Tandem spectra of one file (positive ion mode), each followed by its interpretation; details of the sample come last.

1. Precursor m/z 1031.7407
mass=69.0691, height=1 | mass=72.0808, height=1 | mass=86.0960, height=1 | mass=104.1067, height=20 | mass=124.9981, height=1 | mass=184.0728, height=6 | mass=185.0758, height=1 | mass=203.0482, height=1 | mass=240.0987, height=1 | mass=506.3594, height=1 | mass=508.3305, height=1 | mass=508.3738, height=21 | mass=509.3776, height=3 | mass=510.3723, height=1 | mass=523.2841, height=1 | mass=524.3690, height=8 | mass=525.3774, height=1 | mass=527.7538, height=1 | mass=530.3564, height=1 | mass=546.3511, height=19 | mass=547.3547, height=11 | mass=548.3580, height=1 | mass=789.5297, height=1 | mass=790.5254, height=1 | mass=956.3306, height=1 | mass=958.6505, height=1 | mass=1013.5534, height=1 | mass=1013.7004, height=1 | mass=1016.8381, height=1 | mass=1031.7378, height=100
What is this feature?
Fragments with one fitting formula: 104.1067 C5H14NO+, 86.0960 C5H12N+, 72.0808 C4H10N+. Formula: undetermined. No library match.

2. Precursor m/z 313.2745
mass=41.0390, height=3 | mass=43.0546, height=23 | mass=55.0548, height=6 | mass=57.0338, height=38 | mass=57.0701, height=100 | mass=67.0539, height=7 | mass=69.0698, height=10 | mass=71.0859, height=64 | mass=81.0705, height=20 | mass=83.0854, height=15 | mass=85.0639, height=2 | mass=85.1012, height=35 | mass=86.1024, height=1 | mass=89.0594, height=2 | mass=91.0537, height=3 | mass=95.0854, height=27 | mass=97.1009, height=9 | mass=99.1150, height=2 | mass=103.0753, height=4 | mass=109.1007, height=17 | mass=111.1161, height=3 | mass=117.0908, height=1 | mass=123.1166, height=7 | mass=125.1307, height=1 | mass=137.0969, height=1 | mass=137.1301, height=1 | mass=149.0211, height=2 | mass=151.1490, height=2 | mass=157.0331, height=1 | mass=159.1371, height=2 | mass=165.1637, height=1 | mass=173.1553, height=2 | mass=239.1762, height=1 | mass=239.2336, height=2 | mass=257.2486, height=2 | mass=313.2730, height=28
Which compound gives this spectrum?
Peaks explained: 95.0854 C7H11+, 85.1012 C6H13+, 71.0859 C5H11+, 57.0701 C4H9+, 57.0338 C3H5O+, 43.0546 C3H7+. Probably MG 16:0, C19H38O4, as [M+H-H2O]+. (p = 0.83).

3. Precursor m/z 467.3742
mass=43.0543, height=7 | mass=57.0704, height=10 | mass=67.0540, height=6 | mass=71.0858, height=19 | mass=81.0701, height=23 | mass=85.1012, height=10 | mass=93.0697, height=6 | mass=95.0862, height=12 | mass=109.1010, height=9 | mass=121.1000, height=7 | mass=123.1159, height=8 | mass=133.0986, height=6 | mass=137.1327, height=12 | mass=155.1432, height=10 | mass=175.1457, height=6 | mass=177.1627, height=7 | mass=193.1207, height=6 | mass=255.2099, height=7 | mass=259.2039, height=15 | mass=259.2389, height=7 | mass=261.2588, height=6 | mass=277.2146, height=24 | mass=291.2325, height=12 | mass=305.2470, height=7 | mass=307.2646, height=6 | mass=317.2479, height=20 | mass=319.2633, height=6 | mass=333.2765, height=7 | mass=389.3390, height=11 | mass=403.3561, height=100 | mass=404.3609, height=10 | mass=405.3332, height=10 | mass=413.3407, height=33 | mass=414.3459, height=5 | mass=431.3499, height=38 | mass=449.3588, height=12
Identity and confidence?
Precursor loses 3 H2O to 413.3407, CH2O2 + H2O to 403.3561. Ion C28H51O5+, likely [M+H]+ of C28H50O5; structure open. (p = 0.82).

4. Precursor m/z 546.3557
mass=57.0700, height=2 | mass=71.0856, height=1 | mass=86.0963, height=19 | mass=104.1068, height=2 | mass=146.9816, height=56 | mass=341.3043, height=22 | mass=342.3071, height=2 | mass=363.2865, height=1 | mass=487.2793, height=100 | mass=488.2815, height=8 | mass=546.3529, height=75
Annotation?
Precursor loses C3H9N to 487.2793. Peaks explained: 487.2793 C23H45NaO7P+, 341.3043 C21H41O3+, 146.9816 C2H5NaO4P+. Ion C26H54NNaO7P+, likely [M+Na]+ of C26H54NO7P; structure open. Class: Glycerophospholipids. (p = 0.97).

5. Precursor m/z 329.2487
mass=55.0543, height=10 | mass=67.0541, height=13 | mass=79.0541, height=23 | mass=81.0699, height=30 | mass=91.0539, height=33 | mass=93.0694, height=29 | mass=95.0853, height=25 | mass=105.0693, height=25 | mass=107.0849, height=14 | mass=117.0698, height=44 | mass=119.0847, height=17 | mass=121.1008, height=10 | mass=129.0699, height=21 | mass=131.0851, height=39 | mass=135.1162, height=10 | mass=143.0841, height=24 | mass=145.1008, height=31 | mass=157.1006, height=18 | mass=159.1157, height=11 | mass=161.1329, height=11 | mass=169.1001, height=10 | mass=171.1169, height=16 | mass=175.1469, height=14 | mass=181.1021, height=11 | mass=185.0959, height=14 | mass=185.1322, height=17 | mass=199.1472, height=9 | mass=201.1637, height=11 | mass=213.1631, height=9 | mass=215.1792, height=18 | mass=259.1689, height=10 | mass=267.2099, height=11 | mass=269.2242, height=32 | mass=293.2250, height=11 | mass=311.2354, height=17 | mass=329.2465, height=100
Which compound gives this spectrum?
Fragment formulas: 145.1008 C11H13+, 131.0851 C10H11+, 117.0698 C9H9+, 93.0694 C7H9+, 91.0539 C7H7+, 81.0699 C6H9+. Probably FA 22:5;O, C22H34O3, as [M+H-H2O]+. (p = 0.81).

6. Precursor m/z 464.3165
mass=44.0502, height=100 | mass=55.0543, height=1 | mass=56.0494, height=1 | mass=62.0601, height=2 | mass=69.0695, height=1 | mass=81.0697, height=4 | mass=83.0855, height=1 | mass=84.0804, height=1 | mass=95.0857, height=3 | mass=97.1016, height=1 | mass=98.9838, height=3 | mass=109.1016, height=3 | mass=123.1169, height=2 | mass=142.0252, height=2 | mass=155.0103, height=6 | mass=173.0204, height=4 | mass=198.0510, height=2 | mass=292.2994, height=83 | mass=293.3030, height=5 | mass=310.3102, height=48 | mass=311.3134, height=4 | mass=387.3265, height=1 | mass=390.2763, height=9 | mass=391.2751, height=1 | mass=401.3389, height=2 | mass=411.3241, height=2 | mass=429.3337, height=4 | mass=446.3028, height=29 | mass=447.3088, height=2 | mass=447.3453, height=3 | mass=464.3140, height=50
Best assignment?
Fragment formulas: 310.3102 C20H40NO+, 292.2994 C20H38N+, 44.0502 C2H6N+. Probably LPE O-18:2, C23H46NO6P, as [M+H]+. (p = 0.80).

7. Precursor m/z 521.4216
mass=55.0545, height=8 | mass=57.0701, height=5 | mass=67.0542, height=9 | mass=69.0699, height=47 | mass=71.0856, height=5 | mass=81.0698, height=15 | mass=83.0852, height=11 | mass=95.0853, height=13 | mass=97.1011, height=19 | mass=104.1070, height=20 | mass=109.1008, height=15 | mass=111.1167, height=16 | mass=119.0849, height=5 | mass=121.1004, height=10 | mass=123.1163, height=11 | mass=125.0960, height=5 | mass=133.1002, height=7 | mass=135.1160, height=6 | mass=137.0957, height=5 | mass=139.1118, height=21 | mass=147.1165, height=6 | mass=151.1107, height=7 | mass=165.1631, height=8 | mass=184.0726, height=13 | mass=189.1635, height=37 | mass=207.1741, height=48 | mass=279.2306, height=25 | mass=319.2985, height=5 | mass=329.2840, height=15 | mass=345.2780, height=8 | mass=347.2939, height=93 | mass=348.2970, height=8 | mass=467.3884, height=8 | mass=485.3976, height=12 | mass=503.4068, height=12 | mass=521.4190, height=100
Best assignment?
Precursor loses 2 H2O to 485.3976. Ion formula probably C32H57O5+. (p = 0.88).

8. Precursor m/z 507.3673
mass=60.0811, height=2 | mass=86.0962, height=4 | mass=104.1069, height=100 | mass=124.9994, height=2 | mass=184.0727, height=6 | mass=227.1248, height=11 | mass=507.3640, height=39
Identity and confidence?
Ion formula probably C28H52NaO6+. The call may need more than this one scan. Much of the strong signal is not assigned to this ion.

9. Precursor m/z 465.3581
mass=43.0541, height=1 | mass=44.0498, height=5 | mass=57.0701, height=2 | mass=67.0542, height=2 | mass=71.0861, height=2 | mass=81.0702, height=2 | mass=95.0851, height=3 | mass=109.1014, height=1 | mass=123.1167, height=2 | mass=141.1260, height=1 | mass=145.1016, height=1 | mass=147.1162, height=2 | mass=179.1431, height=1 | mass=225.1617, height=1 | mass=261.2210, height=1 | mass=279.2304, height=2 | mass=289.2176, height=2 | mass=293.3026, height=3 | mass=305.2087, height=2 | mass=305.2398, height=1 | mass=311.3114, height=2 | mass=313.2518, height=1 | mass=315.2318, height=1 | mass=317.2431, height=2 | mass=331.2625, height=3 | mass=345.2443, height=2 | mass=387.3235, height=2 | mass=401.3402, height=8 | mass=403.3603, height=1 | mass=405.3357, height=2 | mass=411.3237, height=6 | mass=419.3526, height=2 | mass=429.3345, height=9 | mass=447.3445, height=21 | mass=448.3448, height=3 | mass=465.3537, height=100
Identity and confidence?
Precursor loses 2 H2O to 429.3345, 3 H2O to 411.3237, C2H4O2 to 405.3357, CH2O2 + H2O to 401.3402. Fragments with one fitting formula: 95.0851 C7H11+, 81.0702 C6H9+, 44.0498 C2H6N+. Formula: undetermined. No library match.

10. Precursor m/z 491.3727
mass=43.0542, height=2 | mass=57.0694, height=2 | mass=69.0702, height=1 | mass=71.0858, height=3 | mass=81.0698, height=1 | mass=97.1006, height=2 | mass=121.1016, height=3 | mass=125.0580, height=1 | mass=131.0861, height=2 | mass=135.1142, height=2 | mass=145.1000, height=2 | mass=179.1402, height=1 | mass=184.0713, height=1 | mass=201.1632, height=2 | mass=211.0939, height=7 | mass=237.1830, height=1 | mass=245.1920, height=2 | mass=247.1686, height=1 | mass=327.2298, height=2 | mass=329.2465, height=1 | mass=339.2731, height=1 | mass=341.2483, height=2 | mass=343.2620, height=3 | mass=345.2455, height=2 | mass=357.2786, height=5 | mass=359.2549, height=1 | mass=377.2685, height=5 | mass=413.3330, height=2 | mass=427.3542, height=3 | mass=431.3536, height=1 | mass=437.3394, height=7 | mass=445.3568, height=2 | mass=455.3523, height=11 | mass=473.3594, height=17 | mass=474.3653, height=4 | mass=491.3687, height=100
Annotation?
Precursor loses H2O to 473.3594, 3 H2O to 437.3394, CH2O2 + H2O to 427.3542. Fragments with one fitting formula: 121.1016 C9H13+, 71.0858 C5H11+, 43.0542 C3H7+. Formula: undetermined. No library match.

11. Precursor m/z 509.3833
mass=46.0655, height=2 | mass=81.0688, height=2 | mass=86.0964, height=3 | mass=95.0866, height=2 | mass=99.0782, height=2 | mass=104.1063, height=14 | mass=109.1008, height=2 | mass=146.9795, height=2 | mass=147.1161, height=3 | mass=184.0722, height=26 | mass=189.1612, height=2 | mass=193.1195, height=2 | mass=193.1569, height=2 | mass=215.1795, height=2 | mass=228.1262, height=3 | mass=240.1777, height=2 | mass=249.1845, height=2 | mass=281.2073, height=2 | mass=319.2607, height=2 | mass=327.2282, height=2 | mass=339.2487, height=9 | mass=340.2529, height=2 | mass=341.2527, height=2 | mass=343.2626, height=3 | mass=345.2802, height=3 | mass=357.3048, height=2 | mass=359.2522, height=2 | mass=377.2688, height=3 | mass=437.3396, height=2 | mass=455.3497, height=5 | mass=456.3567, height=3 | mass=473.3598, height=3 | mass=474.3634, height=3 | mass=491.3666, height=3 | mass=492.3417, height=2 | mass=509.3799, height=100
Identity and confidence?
Precursor loses 3 H2O to 455.3497. Fragments with one fitting formula: 147.1161 C11H15+, 104.1063 C5H14NO+, 86.0964 C5H12N+. Formula: undetermined. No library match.

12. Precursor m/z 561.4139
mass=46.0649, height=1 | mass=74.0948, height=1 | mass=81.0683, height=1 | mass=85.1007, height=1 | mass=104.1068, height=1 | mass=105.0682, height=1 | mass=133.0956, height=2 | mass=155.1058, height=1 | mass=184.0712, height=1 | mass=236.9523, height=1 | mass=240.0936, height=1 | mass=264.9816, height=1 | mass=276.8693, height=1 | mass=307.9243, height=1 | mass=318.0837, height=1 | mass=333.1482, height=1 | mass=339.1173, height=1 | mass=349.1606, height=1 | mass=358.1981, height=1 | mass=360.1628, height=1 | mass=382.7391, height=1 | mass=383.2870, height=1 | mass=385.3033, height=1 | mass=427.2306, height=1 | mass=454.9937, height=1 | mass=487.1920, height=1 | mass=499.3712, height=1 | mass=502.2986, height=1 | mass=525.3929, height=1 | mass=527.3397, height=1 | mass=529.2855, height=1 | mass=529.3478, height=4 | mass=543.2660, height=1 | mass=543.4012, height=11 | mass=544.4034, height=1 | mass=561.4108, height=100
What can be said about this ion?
Precursor loses H2O to 543.4012. Ion formula probably C32H58NaO6+.

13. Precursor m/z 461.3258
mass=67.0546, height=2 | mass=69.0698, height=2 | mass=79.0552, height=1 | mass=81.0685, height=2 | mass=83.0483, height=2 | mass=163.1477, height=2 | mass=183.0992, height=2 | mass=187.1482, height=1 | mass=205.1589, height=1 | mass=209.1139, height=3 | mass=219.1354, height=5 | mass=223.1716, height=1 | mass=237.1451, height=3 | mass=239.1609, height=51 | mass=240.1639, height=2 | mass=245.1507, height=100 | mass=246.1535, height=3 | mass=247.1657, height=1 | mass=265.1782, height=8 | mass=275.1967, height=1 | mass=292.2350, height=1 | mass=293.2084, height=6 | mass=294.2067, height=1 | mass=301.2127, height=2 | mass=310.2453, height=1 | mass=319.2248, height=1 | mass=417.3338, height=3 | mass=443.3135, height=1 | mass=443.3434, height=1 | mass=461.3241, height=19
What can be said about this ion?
Formula: undetermined. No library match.

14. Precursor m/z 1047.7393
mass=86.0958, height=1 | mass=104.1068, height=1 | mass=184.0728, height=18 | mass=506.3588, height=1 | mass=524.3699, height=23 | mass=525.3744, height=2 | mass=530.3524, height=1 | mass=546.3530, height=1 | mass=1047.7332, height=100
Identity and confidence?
Ion formula probably C52H109N2O14P2+.

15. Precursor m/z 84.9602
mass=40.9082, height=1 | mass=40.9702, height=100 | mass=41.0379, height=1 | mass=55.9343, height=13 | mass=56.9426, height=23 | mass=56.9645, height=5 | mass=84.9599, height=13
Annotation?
Likely inorganic or metal-containing ion. (p = 0.80).

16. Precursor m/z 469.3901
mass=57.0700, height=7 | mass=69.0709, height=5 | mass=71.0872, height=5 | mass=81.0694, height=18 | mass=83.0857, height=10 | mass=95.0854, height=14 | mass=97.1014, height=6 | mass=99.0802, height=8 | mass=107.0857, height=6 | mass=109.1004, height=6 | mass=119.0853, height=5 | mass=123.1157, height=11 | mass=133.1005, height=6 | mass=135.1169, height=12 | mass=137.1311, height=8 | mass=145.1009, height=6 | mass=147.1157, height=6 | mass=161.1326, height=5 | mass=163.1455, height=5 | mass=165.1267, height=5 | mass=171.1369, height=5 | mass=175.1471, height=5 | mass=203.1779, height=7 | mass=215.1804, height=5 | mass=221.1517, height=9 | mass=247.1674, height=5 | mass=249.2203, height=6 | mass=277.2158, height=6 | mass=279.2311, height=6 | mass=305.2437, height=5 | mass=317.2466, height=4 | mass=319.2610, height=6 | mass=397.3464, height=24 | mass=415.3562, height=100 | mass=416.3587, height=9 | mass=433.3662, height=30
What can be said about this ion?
Precursor loses 2 H2O to 433.3662, 3 H2O to 415.3562. Ion formula probably C28H53O5+. (p = 0.65).
Ranked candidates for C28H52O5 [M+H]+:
CCCCCCCC(O)CCCCCCC(C(=O)O)C(O)CCC1(O)CCC2(CCCC2)C1, p=0.07
CCCCCCCC(O)C=CC=C(CCCCC(CCC(=O)O)CCC(C)C)CC(O)CO (in silico), p=0.04
11-oxooctacosanedioic acid, O=C(O)CCCCCCCCCCCCCCCCC(=O)CCCCCCCCCC(=O)O, p=0.03
something else, p=0.86

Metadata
Species: Homo sapiens
Instrument: 6545 Q-TOF LC/MS
Sample: dose: 30 uL injection
Project: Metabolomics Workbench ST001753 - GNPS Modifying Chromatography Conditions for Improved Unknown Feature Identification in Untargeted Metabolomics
